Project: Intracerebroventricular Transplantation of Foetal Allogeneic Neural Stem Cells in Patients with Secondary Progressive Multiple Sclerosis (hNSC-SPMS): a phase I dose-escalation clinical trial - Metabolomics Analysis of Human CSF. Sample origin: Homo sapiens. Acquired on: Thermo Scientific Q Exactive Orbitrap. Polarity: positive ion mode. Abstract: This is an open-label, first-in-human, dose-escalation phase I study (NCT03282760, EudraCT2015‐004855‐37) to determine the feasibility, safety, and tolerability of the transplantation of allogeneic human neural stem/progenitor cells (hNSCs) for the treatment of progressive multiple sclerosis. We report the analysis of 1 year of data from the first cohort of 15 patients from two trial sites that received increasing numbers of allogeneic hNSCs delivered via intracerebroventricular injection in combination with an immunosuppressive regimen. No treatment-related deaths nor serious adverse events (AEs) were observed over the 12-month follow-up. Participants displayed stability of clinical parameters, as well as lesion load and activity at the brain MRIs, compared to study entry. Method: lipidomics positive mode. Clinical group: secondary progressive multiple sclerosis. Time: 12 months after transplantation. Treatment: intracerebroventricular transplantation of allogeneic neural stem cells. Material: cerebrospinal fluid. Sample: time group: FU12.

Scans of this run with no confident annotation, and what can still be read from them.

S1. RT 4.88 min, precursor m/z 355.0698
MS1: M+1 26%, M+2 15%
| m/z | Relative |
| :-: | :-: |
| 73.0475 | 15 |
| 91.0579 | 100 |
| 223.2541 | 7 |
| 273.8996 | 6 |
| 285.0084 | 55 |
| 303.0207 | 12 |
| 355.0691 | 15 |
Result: Likely siloxane background ion. Estimated probability 0.95.

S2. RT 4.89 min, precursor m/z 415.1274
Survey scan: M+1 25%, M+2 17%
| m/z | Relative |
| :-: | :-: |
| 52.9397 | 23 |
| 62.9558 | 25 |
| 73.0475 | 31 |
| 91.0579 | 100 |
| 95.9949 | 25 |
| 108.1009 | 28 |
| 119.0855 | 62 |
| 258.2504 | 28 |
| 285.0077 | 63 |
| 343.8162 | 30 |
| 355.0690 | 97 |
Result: Likely siloxane background ion. Estimated probability 0.95.

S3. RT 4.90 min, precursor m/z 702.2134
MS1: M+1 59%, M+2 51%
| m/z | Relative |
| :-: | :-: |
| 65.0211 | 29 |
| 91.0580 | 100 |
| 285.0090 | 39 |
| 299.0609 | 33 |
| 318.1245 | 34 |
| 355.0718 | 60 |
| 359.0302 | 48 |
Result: Likely siloxane background ion. Estimated probability 0.95.

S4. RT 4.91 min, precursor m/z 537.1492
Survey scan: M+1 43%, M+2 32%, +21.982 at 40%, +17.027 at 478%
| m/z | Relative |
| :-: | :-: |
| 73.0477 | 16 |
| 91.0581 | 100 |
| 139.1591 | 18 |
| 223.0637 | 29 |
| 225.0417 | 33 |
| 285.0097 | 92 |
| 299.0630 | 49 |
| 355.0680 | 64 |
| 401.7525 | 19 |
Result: Likely siloxane background ion. Estimated probability 0.95.

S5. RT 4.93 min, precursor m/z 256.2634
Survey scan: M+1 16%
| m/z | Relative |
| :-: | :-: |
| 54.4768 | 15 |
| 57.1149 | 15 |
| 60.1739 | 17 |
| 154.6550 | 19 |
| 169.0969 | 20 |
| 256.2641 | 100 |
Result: Tentative composition C16H34NO+. This scan alone may not settle the call.

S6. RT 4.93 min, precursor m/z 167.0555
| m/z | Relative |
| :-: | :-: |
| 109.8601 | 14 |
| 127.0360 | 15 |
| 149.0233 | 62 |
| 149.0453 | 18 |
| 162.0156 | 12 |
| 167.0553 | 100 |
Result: Tentative composition C5H11O6+. The spectrum may be mixed.

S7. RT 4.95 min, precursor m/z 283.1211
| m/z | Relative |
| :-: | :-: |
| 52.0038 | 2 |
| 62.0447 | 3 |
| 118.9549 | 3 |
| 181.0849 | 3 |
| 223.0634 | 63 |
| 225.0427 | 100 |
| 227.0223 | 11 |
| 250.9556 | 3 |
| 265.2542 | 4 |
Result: Likely siloxane background ion. Estimated probability 0.95.

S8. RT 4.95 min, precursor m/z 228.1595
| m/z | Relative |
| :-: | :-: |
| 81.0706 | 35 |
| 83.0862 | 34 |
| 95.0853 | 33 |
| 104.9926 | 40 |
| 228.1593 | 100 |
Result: Composition C12H22NO3+; not identified further. Estimated probability 0.91. The spectrum may be mixed.
Peak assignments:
  81.0706: C6H9+ (C6H13NO3 lost)
  83.0862: C6H11+ (C6H11NO3 lost)
  95.0853: C7H11+ (C5H11NO3 lost)
  228.1593: C12H22NO3+ precursor

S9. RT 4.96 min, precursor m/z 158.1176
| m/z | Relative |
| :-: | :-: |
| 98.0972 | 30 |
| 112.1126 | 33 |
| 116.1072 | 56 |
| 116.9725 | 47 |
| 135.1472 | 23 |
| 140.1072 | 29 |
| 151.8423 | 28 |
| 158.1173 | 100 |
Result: Ion C8H16NO2+, likely [M+H]+ of C8H15NO2; structure open. Estimated probability 0.85. The spectrum may be mixed.
Peak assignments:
  98.0972: C6H12N+ (C2H4O2 lost)
  112.1126: C7H14N+ (CH2O2 lost)
  116.1072: C6H14NO+ (C2H2O lost)
  140.1072: C8H14NO+ (H2O lost)
  158.1173: C8H16NO2+ precursor

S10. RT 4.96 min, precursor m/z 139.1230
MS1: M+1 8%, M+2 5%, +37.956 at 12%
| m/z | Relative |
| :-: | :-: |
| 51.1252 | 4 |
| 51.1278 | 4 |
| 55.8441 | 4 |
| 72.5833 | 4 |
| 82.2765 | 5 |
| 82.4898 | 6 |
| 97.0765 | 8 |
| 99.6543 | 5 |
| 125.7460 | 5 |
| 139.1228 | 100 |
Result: Composition C8H15N2+; not identified further. This scan alone may not settle the call.

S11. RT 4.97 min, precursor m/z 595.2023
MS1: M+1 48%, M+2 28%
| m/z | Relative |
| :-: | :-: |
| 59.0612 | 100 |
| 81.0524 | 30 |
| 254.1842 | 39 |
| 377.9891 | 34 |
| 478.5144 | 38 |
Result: Tentative composition C28H28N8NaO6+. Estimated probability 0.64.
Peak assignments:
  59.0612: C2H7N2+

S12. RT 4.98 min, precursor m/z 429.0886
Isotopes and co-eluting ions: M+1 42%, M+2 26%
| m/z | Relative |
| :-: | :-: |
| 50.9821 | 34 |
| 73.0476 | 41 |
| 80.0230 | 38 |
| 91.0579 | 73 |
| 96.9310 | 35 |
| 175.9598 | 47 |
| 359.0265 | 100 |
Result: Likely siloxane background ion. This scan alone may not settle the call. Estimated probability 0.93.

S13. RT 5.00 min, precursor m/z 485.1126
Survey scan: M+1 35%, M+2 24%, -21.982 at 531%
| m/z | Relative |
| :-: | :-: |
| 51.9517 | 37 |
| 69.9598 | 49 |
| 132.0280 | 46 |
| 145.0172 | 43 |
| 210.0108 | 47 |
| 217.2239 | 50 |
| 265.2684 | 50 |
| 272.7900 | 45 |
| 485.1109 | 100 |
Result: Tentative composition C23H21F3N2NaO3S+. Another ion of the same compound would help confirm this.
